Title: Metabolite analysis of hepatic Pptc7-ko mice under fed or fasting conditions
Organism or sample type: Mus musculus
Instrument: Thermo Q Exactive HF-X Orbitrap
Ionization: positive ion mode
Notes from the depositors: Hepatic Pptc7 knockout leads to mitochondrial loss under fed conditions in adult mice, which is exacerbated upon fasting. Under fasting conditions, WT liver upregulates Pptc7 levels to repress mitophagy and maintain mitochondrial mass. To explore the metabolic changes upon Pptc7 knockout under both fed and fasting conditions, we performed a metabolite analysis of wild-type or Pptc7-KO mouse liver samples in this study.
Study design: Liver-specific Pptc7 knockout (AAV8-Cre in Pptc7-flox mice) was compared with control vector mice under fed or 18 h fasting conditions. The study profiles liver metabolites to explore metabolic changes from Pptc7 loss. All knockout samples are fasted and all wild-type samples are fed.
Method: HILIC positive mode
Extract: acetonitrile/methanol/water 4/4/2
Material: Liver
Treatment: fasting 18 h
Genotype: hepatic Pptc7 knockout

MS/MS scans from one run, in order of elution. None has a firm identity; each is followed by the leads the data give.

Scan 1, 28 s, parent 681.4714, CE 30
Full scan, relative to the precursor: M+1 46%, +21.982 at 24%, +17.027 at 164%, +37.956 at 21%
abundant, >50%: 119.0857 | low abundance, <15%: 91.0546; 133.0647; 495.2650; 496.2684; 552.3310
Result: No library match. Candidate ion formulas, none certain: C42H65O7+, score 0.80. The first would be C42H64O7 as [M+H]+. By mass alone: 119.0857 C9H11+.

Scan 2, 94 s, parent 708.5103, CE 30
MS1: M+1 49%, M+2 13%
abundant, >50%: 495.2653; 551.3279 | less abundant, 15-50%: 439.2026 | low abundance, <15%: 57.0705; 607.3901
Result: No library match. Candidate ion formulas, none certain: C44H71NO4P+, score 0.25.

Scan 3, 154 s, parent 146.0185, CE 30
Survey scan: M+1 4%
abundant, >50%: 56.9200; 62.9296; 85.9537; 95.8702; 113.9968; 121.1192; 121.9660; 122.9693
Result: Likely inorganic or metal-containing ion.

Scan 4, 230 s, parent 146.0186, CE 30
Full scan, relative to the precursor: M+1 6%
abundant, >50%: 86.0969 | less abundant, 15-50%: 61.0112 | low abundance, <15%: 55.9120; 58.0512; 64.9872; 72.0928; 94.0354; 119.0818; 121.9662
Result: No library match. Formula: undetermined.

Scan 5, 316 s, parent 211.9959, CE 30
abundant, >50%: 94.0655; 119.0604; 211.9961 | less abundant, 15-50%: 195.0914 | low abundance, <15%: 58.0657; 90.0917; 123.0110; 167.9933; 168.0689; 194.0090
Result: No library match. Formula: undetermined. The spectrum may be mixed.

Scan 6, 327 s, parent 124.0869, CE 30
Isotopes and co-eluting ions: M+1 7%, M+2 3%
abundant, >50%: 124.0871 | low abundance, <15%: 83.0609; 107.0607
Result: Ion formula C6H10N3+; adduct and structure open. A better scan would help confirm this.
Peak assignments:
- 124.0871 precursor
- 107.0607 C6H7N2+
- 83.0609 C4H7N2+

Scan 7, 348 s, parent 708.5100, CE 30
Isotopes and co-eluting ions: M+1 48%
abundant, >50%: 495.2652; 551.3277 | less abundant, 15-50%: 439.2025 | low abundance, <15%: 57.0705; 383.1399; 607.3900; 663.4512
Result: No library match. Candidate ion formulas, none certain: C44H71NO4P+, score 0.41.

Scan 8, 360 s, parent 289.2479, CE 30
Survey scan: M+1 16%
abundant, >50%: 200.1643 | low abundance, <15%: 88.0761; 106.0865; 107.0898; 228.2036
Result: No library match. Candidate ion formulas, none certain: C15H33N2O3+, score 0.86. The first would be C15H32N2O3 as [M+H]+.

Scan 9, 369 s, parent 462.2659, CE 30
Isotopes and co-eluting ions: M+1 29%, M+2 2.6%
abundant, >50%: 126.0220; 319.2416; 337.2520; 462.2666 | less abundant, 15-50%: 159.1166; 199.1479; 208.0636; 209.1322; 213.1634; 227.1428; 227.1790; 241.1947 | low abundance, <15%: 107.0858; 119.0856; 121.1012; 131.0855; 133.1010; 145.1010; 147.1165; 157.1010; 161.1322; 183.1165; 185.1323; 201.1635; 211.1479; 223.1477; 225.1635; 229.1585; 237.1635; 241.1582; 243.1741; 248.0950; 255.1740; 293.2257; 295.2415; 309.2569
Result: Tentative composition C26H40NO4S+.
Peak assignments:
- 462.2666 precursor
- 337.2520 C24H33O+
- 319.2416 C24H31+
- 295.2415 C22H31+
- 293.2257 C22H29+
- 255.1740 C18H23O+
- 248.0950 C10H18NO4S+
- 243.1741 C17H23O+
- 241.1947 C18H25+
- 241.1582 C17H21O+
- 237.1635 C18H21+
- 229.1585 C16H21O+
- 227.1790 C17H23+
- 227.1428 C16H19O+
- 225.1635 C17H21+
- 223.1477 C17H19+
- 213.1634 C16H21+
- 211.1479 C16H19+
- 209.1322 C16H17+
- 208.0636 C7H14NO4S+
- 201.1635 C15H21+
- 199.1479 C15H19+
- 185.1323 C14H17+
- 183.1165 C14H15+
- 161.1322 C12H17+
- 159.1166 C12H15+
- 157.1010 C12H13+
- 147.1165 C11H15+
- 145.1010 C11H13+
- 133.1010 C10H13+
- 131.0855 C10H11+
- 126.0220 C2H8NO3S+
- 121.1012 C9H13+
- 119.0856 C9H11+
- 107.0858 C8H11+

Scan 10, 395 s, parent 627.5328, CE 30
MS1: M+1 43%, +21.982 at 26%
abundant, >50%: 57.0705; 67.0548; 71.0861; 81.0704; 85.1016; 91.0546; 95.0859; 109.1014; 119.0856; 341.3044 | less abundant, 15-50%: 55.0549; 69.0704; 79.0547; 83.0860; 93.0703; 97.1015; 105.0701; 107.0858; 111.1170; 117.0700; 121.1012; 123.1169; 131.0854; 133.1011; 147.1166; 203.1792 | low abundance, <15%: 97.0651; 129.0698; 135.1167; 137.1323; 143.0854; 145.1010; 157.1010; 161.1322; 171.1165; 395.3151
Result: Tentative composition C41H71O4+.
Peak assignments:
- 395.3151 C24H43O4+
- 341.3044 C21H41O3+
- 203.1792 C15H23+
- 171.1165 C13H15+
- 161.1322 C12H17+
- 157.1010 C12H13+
- 147.1166 C11H15+
- 145.1010 C11H13+
- 143.0854 C11H11+
- 137.1323 C10H17+
- 135.1167 C10H15+
- 133.1011 C10H13+
- 131.0854 C10H11+
- 129.0698 C10H9+
- 123.1169 C9H15+
- 121.1012 C9H13+
- 119.0856 C9H11+
- 117.0700 C9H9+
- 111.1170 C8H15+
- 109.1014 C8H13+
- 107.0858 C8H11+
- 105.0701 C8H9+
- 97.1015 C7H13+
- 97.0651 C6H9O+
- 95.0859 C7H11+
- 93.0703 C7H9+
- 91.0546 C7H7+
- 85.1016 C6H13+
- 83.0860 C6H11+
- 81.0704 C6H9+
- 79.0547 C6H7+
- 71.0861 C5H11+
- 69.0704 C5H9+
- 67.0548 C5H7+
- 57.0705 C4H9+
- 55.0549 C4H7+

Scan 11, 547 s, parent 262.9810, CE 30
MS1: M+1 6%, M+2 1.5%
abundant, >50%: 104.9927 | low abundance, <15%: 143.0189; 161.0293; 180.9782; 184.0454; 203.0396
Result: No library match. Candidate ion formulas, none certain: C5H4N4O7P+, score 0.11.

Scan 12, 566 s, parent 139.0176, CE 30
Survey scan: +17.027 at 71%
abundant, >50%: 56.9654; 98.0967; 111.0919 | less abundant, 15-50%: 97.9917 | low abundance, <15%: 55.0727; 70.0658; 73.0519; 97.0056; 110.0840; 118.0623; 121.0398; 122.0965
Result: Likely inorganic or metal-containing ion.

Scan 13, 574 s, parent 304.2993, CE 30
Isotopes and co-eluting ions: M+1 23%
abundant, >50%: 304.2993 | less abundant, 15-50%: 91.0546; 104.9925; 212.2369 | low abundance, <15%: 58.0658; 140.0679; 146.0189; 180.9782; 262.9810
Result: Ion formula C21H38N+; adduct and structure open. Likely class: Benzene and substituted derivatives.
Peak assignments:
- 304.2993 precursor
- 212.2369 C14H30N+
- 91.0546 C7H7+
- 58.0658 C3H8N+

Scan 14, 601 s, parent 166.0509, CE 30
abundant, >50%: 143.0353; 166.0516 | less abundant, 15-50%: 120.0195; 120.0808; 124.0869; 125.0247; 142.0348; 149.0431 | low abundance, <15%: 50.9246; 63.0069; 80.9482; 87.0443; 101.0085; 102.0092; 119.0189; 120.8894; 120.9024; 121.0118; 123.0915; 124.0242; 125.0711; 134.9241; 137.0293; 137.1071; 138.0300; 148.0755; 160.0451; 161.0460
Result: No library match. Formula: undetermined. The spectrum may be mixed.

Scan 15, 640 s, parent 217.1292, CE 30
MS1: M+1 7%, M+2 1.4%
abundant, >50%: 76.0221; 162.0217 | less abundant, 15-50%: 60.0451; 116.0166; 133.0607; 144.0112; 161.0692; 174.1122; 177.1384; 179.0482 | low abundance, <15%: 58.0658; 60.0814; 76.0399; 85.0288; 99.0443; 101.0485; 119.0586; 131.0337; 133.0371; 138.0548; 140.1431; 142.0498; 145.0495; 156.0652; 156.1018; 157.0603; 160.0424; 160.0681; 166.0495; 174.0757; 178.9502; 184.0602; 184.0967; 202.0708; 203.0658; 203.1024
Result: Ion formula C8H17N4O3+; adduct and structure open. This ion alone may not settle the call. Much of the strong signal is not assigned to this ion.
